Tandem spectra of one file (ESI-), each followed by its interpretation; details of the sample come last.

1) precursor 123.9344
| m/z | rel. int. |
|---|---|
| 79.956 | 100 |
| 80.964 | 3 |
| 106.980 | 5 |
Likely inorganic or metal-containing ion. Estimated probability 0.80. The spectrum may be mixed. Retention 10.1 min. Collision energy 30.

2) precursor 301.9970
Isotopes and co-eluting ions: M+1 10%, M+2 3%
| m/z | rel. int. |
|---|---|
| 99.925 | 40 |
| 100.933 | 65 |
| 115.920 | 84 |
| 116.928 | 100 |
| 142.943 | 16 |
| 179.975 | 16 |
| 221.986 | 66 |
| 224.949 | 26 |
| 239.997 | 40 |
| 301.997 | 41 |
Likely inorganic or metal-containing ion. Estimated probability 0.80. Retention 10.5 min. Collision energy 30.

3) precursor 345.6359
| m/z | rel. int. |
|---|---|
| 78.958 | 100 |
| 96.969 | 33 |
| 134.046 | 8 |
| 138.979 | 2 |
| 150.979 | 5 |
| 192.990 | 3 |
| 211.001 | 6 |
Likely inorganic or metal-containing ion. Estimated probability 0.80. The spectrum may be mixed. Retention 10.9 min. Collision energy 30.

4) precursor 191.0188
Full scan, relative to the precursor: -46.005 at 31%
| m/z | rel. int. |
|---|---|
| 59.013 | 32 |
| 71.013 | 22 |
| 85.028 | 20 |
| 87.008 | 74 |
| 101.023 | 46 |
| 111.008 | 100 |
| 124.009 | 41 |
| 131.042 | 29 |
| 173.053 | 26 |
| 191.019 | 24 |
Ion formula probably C6H7O7-. Estimated probability 0.84. Retention 10.6 min. Collision energy 30.

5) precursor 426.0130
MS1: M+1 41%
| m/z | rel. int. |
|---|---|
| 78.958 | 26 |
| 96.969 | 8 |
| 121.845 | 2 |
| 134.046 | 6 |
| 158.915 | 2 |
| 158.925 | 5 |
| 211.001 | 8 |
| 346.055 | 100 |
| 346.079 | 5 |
Losses from the precursor: SO3 to 346.055. No confident formula. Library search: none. Retention 10.4 min. Collision energy 30.

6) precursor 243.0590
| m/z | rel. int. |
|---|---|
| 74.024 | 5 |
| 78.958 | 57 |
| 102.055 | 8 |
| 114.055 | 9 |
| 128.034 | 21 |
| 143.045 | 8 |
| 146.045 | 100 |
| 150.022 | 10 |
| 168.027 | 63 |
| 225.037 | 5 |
Losses from the precursor: C2H5NO2 to 168.027. No confident formula. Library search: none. Retention 10.9 min. Collision energy 30.

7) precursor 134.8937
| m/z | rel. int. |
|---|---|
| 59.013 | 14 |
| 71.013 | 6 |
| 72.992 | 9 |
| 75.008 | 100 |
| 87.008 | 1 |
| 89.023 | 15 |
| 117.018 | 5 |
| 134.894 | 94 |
No confident formula. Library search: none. The spectrum may be mixed. Retention 10.5 min. Collision energy 30.

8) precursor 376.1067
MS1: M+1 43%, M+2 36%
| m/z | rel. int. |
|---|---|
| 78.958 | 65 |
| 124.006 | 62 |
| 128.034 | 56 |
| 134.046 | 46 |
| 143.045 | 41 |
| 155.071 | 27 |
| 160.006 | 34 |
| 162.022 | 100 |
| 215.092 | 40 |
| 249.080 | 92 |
No confident formula. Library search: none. Retention 10.8 min. Collision energy 30.

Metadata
Sample origin: Mus musculus
Acquired on: Thermo Q Exactive HF-X Orbitrap
Study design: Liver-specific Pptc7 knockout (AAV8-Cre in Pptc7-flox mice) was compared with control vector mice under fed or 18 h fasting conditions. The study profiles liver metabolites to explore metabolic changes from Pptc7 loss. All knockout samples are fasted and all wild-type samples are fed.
Sample: genotype: hepatic Pptc7 knockout; material: Liver; treatment: fasting 18 h; extract: acetonitrile/methanol/water 4/4/2; method: HILIC negative mode
Study: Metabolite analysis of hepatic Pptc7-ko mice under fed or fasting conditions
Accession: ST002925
